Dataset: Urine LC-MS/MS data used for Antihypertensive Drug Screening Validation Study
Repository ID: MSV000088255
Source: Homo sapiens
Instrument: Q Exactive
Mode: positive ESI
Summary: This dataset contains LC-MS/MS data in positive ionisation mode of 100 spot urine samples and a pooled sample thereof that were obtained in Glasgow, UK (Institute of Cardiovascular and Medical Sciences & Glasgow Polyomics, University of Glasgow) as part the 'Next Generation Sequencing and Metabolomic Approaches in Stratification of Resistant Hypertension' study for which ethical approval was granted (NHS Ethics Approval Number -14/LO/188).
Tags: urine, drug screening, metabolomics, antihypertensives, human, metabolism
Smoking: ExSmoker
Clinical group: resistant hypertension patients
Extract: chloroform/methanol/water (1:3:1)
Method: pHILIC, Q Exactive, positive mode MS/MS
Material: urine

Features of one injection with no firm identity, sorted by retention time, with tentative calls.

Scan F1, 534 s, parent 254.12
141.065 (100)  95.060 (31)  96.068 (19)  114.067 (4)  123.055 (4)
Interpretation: Small ions: 141.065 C6H9N2O2+. No formula scored well. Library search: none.

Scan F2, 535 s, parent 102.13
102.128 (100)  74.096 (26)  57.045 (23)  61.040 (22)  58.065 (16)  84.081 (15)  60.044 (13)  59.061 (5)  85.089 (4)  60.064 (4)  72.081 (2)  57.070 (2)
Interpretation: No formula scored well. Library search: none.

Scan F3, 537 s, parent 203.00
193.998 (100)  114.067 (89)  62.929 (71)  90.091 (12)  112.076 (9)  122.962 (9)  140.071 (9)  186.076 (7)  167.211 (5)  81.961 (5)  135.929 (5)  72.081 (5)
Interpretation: No formula scored well. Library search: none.
